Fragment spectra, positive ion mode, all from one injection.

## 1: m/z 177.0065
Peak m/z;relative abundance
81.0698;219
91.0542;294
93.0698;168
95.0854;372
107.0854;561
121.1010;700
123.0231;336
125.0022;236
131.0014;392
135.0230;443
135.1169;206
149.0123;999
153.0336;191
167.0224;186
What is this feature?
Probably not a sample metabolite as such: calcium adduct ion, CaC5H8NO2Na+. Eluted at 3.6 min.

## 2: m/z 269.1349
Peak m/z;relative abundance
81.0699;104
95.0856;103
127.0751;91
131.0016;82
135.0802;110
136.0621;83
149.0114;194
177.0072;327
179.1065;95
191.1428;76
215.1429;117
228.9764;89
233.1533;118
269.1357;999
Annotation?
Small ions: 127.0751 C7H11O2+, 95.0856 C7H11+, 81.0699 C6H9+. Eluted at 3.6 min.

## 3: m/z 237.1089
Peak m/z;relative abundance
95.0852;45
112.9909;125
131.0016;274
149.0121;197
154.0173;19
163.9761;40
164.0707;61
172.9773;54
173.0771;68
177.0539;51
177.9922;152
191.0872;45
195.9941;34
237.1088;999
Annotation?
The ion is C11H18NaO4+. This ion alone may not settle the call. Eluted at 3.6 min.

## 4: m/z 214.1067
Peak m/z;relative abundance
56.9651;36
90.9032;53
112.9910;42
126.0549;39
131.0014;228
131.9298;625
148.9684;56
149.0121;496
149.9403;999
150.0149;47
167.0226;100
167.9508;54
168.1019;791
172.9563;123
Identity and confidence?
Ion C10H16NO4+, likely [M+H]+ of C10H15NO4; structure open. Some main peaks are unassigned, so the spectrum may be mixed. Eluted at 3.6 min.

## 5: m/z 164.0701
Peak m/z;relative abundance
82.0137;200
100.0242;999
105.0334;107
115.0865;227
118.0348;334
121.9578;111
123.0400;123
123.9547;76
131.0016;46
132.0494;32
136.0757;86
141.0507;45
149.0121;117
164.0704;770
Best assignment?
Best ion formula, uncertain: C9H10NO2+. May be an in-source fragment. Some main peaks are unassigned, so the spectrum may be mixed. Eluted at 3.7 min.

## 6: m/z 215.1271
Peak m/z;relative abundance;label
57.0338;150;C3H5O+
95.0855;130;C7H11+
109.0647;127;C7H9O+
123.0803;112;C8H11O+
131.9298;265;
133.9269;127;
141.0909;999;C8H13O2+
149.9404;454;
151.9374;243;
167.1063;133;C10H15O2+
168.1016;175;
179.1064;157;C11H15O2+
197.1170;765;C11H17O3+
215.1258;130;C11H19O4+ (precursor)
Best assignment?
Ion C11H19O4+, likely [M+H]+ of C11H18O4; structure open. Eluted at 3.7 min.

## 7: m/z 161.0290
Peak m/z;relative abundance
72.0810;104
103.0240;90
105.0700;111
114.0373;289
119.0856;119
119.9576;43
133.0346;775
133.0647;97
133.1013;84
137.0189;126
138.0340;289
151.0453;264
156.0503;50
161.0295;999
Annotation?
Probably not a sample metabolite as such: magnesium adduct ion, MgC4H9O5+. Eluted at 3.7 min.

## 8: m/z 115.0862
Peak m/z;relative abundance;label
56.0498;27;C3H6N+
58.0654;207;C3H8N+
87.0916;138;C4H11N2+
115.0865;999;C5H11N2O+ (precursor)
Best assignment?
[M+H]+ of C5H10N2O; best candidate, uncertain: 1,3-Dimethyl-2-imidazolidinone, CN1CCN(C)C1=O. Eluted at 3.7 min.
Chance of each structure for C5H10N2O [M+H]+: 1,3-Dimethyl-2-imidazolidinone, CN1CCN(C)C1=O (0.68); 1-methylpiperazin-2-one, CN1CCNCC1=O (0.07); not listed (0.25)

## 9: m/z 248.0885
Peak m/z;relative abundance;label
81.0700;18;C6H9+
98.9844;24;
123.0439;263;C7H7O2+
124.0474;33;
125.0597;31;C7H9O2+
128.1076;19;C7H14NO+
137.0596;318;C8H9O2+
138.0630;68;
149.0118;25;
174.1126;172;
188.0712;14;C11H10NO2+
193.1221;19;
207.0711;15;
248.0892;999;C11H15NNaO4+ (precursor)
Annotation?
Best ion formula, uncertain: C11H15NNaO4+. Eluted at 3.7 min.

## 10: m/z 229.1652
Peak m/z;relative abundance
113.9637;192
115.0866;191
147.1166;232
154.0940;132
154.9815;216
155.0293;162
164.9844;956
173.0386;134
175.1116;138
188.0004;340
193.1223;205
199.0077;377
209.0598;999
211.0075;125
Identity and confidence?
Best ion formula, uncertain: C10H21N4O2+. The call may need more than this one scan. Some main peaks are unassigned, so the spectrum may be mixed. Eluted at 3.7 min.

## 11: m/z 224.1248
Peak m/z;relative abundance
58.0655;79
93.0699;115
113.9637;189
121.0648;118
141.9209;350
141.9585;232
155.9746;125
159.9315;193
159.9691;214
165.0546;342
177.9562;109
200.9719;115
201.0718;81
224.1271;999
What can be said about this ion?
Best ion formula, uncertain: C12H18NO3+. Eluted at 3.7 min.

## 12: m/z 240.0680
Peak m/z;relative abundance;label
83.0127;91;C4H3O2+
94.0651;28;
103.0210;23;
110.0600;58;C6H8NO+
120.0807;296;C8H10N+
131.0160;310;C5H7O2S+
134.0961;30;
164.0704;999;C9H10NO2+
166.0683;89;C9H12NS+
178.0862;53;C10H12NO2+
192.0653;129;C10H10NO3+
212.0736;271;C10H14NO2S+
217.0491;33;
240.0684;153;C11H14NO3S+ (precursor)
What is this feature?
Best ion formula, uncertain: C11H14NO3S+. Eluted at 3.7 min.
Chance of each structure for C11H13NO3S [M+H]+: CSCCC1C(=O)OCc2ccc(C=O)n21 (0.10); not listed (0.90)

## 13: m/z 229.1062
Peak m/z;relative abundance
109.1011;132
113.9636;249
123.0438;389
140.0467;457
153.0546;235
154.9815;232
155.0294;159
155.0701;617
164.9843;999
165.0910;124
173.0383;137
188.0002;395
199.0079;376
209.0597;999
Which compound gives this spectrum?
Ion C11H17O5+, likely [M+H]+ of C11H16O5; structure open. Some main peaks are unassigned, so the spectrum may be mixed. Eluted at 3.7 min.

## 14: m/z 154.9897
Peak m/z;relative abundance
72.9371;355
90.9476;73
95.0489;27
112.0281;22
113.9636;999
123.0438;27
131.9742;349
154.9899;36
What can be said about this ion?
Reads as inorganic or metal-containing ion. Eluted at 3.8 min.

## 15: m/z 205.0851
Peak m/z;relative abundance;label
121.9578;103;
145.0076;127;
145.0647;999;C10H9O+
151.0177;32;
158.0602;31;
159.0803;130;C11H11O+
163.0176;340;
164.0209;43;
176.0702;88;
177.0736;27;
181.0283;152;
186.0548;27;
187.0751;303;C12H11O2+
205.0856;250;C12H13O3+ (precursor)
Identity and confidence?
The ion is C12H13O3+. A better scan would help confirm this. Eluted at 3.8 min.

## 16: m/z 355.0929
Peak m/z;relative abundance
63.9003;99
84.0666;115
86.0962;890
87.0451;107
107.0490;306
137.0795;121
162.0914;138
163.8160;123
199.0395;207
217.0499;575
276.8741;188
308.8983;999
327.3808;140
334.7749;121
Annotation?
Small ions: 107.0490 C7H7O+, 86.0962 C5H12N+. Eluted at 3.8 min.

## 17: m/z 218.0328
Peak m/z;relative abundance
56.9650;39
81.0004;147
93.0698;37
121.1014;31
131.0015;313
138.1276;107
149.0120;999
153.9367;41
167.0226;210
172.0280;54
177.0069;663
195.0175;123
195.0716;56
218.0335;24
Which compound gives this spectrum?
Reads as metal adduct ion. Eluted at 3.8 min.

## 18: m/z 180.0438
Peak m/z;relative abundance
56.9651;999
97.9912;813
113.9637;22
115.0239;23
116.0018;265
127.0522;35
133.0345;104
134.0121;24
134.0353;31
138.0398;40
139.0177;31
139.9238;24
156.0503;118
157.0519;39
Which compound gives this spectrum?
Probably not a sample metabolite as such: calcium adduct ion, CaC6H10N3O+. Eluted at 3.8 min.

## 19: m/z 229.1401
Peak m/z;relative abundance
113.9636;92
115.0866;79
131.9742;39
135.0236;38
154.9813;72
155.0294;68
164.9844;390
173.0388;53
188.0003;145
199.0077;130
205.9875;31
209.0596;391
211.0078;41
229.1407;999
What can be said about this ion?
Best ion formula, uncertain: C10H22NaO4+. This ion alone may not settle the call. Eluted at 3.8 min.

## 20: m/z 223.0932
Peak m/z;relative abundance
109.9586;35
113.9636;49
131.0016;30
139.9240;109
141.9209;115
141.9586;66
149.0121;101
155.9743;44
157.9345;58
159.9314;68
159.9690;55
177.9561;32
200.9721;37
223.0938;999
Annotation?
The ion is C10H16NaO4+. This ion alone may not settle the call. Eluted at 3.8 min.

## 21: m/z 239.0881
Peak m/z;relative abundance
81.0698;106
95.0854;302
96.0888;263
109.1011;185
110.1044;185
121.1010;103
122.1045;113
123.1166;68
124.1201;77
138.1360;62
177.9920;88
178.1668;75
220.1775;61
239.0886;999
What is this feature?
Best ion formula, uncertain: C10H16NaO5+. This ion alone may not settle the call. Eluted at 3.8 min.

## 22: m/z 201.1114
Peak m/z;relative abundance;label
95.0854;193;C7H11+
109.1011;117;C8H13+
115.0867;214;
119.0854;738;C9H11+
128.9505;337;
135.9454;145;
137.0187;124;
137.0960;999;C9H13O+
146.9612;119;
149.0122;123;
160.0353;176;
161.0295;317;
165.0908;120;C10H13O2+
201.1116;450;C10H17O4+ (precursor)
What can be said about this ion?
Ion C10H17O4+, likely [M+H]+ of C10H16O4; structure open. Eluted at 3.9 min.
Chance of each structure: 2-(cyclohexylmethyl)propanedioic acid, O=C(O)C(CC1CCCCC1)C(=O)O as [M+H]+ (0.07); Hydroxysebacic acid, O=C(O)CCCCCCC(O)CC(=O)O as [M+H-H2O]+ (0.06); not listed (0.87)

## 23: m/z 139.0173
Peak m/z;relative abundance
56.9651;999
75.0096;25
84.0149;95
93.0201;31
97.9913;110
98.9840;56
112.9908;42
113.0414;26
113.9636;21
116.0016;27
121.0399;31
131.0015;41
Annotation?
Probably not a sample metabolite as such: calcium adduct ion, CaC4H7N2O+. Eluted at 3.9 min.

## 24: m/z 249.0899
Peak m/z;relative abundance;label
121.1010;17;
135.0801;17;
149.0122;77;
166.9779;60;
167.0223;15;
184.9889;67;
193.0755;20;
193.1220;14;
219.0800;79;C16H11O+
221.0960;176;C16H13O+
231.0805;158;C17H11O+
231.1009;20;
235.0739;54;
249.0899;999;C17H13O2+ (precursor)
What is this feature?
Best ion formula, uncertain: C17H13O2+. Eluted at 3.9 min.

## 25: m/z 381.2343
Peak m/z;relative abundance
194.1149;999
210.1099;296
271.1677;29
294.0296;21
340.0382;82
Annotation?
Candidate ion formulas, none certain: C18H34N2NaO5+, score 0.09. Eluted at 3.9 min.

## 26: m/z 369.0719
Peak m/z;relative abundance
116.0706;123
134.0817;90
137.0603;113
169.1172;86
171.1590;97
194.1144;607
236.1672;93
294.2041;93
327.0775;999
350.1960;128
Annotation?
Best ion formula, uncertain: C18H18KO6+. This ion alone may not settle the call. Eluted at 3.9 min.

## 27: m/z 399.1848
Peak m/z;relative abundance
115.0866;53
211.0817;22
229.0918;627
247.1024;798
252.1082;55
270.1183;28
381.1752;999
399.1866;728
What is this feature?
Neutral losses: H2O to 381.1752. Small ions: 115.0866 C5H11N2O+. Eluted at 3.9 min.

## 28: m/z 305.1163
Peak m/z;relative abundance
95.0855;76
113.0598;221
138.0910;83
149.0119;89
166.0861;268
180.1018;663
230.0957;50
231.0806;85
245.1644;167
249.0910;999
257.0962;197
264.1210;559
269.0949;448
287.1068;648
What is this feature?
Neutral losses: H2O to 287.1068. Small ions: 138.0910 C8H12NO+, 113.0598 C6H9O2+, 95.0855 C7H11+. Candidate ion formulas, none certain: C12H21N2O5S+, score 0.38. Eluted at 4.0 min.

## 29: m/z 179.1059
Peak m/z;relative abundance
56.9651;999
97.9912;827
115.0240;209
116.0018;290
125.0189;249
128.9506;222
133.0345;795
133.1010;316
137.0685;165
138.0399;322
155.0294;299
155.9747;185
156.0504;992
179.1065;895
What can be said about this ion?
Ion C11H15O2+, likely [M+H]+ of C11H14O2; structure open. Some main peaks are unassigned, so the spectrum may be mixed. Eluted at 4.0 min.

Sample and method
Organism: Hylobates lar
Mass spectrometer: Q Exactive
Material: feces
Extract: 50% methanol
Method: LC-MS/MS, Q Exactive, DDA
Title: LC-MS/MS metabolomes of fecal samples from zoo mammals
